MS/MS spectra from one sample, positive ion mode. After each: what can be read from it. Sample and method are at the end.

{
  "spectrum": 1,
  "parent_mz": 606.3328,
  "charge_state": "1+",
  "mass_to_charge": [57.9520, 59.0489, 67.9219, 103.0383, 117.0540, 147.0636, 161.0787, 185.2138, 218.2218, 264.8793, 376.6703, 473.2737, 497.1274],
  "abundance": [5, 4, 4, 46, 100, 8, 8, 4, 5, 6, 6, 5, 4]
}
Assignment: Tentatively COC(=O)COCCOCCOCCOCCOCCOCCOCCOCCOCCOCCOCC(=O)O (C25H48O15, [M+NH4]+). Class: Carboxylic acids and derivatives. Estimated probability 0.68. Retention time: 4.7 min.
Candidates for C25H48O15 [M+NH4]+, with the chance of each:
COC(=O)COCCOCCOCCOCCOCCOCCOCCOCCOCCOCCOCC(=O)O: 0.68
something else: 0.32
Assigned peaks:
m/z 473.2737 C24H41O9+
m/z 147.0636 C6H11O4+
m/z 117.0540 C5H9O3+
m/z 103.0383 C4H7O3+
m/z 59.0489 C3H7O+

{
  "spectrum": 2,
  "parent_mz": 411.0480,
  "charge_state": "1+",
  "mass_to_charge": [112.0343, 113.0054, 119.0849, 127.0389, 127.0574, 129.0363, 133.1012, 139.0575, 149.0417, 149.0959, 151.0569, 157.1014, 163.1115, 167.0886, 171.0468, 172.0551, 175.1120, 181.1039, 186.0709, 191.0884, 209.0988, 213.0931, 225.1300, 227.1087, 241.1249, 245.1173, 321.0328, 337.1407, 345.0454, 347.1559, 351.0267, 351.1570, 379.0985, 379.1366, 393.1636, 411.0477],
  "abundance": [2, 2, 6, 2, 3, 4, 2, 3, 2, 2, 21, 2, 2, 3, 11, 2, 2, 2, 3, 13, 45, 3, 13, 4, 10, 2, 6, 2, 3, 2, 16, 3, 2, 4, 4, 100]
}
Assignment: Mass differences fit C2H4O2 to 351.0267. Small ions: 119.0849 C9H11+. Tentative formulas, best first: C16H20BrN4O2S+ 0.37. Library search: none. Retention time: 4.7 min.

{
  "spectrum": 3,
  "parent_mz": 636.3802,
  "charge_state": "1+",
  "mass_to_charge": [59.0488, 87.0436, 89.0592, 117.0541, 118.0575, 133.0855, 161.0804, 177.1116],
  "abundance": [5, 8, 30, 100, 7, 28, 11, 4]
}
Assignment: Likely COC(=O)COCCOCCOCCOCCOCCOCCOCCOCCOCCOCCOCCOCCO (C27H54O15, [M+NH4]+). Estimated probability 0.74. Retention time: 4.8 min.
Candidates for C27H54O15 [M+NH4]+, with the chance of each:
COC(=O)COCCOCCOCCOCCOCCOCCOCCOCCOCCOCCOCCOCCO: 0.74
O=C(O)CCOCCOCCOCCOCCOCCOCCOCCOCCOCCOCCOCCOCCO: 0.06
something else: 0.20
Assigned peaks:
m/z 177.1116 C8H17O4+
m/z 161.0804 C7H13O4+
m/z 133.0855 C6H13O3+
m/z 117.0541 C5H9O3+
m/z 89.0592 C4H9O2+
m/z 87.0436 C4H7O2+
m/z 59.0488 C3H7O+

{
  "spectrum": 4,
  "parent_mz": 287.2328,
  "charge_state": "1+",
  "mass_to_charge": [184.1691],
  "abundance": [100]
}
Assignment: Tentative composition C15H31N2O3+. Class: Carboxylic acids and derivatives. Estimated probability 0.67. Retention time: 4.8 min.
Candidates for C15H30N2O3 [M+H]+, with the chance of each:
carboxymethyl-dimethyl-[3-(octanoylamino)propyl]azanium, CCCCCCCC(=O)NCCC[N+](C)(C)CC(=O)[O-]: 0.49
something else: 0.51
Assigned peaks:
m/z 184.1691 C11H22NO+

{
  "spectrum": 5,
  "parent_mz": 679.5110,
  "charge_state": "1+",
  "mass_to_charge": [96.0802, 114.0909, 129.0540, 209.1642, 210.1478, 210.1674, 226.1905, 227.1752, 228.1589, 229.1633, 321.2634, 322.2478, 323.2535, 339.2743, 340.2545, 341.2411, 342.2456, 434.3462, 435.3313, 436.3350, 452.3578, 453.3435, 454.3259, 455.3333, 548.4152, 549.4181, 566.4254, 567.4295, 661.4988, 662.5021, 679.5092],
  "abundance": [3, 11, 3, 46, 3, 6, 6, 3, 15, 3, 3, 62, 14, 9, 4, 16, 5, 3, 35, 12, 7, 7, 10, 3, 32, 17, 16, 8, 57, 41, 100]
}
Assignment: Tentative composition C36H67N6O6+. Estimated probability 0.81. Retention time: 4.6 min.
Assigned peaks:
m/z 679.5092 precursor
m/z 661.4988 C36H65N6O5+ loss of H2O
m/z 566.4254 C30H56N5O5+
m/z 548.4152 C30H54N5O4+
m/z 454.3259 C24H44N3O5+
m/z 453.3435 C26H47NO5+•
m/z 452.3578 C24H46N5O3+
m/z 435.3313 C24H43N4O3+
m/z 341.2411 C18H33N2O4+
m/z 340.2545 C13H34N5O5+
m/z 339.2743 C18H35N4O2+
m/z 322.2478 C18H32N3O2+
m/z 321.2634 C18H33N4O+
m/z 228.1589 C12H22NO3+
m/z 227.1752 C12H23N2O2+
m/z 226.1905 C12H24N3O+
m/z 210.1478 C12H20NO2+
m/z 209.1642 C12H21N2O+
m/z 129.0540 C6H9O3+
m/z 114.0909 C6H12NO+
m/z 96.0802 C6H10N+

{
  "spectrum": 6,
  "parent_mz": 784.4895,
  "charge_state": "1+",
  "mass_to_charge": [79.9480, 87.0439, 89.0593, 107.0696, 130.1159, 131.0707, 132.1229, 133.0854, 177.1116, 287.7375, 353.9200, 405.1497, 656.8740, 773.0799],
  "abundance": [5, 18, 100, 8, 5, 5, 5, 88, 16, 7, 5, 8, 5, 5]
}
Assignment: Likely HO-PEG17-OH, OCCOCCOCCOCCOCCOCCOCCOCCOCCOCCOCCOCCOCCOCCOCCOCCOCCO (C34H70O18, [M+NH4]+). Class: Organooxygen compounds. Estimated probability 0.86. Retention time: 4.6 min.
Candidates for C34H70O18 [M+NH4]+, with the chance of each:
HO-PEG17-OH, OCCOCCOCCOCCOCCOCCOCCOCCOCCOCCOCCOCCOCCOCCOCCOCCOCCO: 0.86
something else: 0.14
Assigned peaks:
m/z 177.1116 C8H17O4+
m/z 133.0854 C6H13O3+
m/z 107.0696 C4H11O3+
m/z 89.0593 C4H9O2+
m/z 87.0439 C4H7O2+

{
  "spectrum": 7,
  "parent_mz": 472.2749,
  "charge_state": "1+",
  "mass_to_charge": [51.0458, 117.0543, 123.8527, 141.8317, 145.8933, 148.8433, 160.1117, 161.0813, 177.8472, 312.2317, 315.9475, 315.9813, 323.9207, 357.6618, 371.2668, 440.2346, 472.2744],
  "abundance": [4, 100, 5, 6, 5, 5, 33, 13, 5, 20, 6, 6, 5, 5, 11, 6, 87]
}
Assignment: Ion formula C20H42NO11+; adduct and structure open. A better scan would help confirm this. Estimated probability 0.94. Retention time: 4.7 min.
Assigned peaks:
m/z 472.2744 precursor
m/z 160.1117 C11H14N+
m/z 117.0543 C5H9O3+

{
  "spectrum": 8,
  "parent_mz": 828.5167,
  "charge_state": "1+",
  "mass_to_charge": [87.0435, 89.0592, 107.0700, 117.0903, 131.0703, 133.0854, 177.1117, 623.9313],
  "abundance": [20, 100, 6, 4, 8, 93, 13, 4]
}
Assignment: Tentatively OCCOCCOCCOCCOCCOCCOCCOCCOCCOCCOCCOCCOCCOCCOCCOCCOCCOCCO (C36H74O19, [M+NH4]+). Class: Organooxygen compounds. Estimated probability 0.69. Retention time: 4.8 min.
Candidates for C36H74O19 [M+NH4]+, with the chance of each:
OCCOCCOCCOCCOCCOCCOCCOCCOCCOCCOCCOCCOCCOCCOCCOCCOCCOCCO: 0.69
something else: 0.31
Assigned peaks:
m/z 177.1117 C8H17O4+
m/z 133.0854 C6H13O3+
m/z 131.0703 C6H11O3+
m/z 117.0903 C6H13O2+
m/z 107.0700 C4H11O3+
m/z 89.0592 C4H9O2+
m/z 87.0435 C4H7O2+

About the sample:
Source given for the study: environmental samples
Instrument: LTQ Orbitrap Elite
Setting: pier ocean water
Extract: PPL solid-phase extraction
Method: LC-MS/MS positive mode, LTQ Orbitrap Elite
Material: seawater or river water
Latitude and longitude as deposited: 32.87 N, 117.26 W
Dataset: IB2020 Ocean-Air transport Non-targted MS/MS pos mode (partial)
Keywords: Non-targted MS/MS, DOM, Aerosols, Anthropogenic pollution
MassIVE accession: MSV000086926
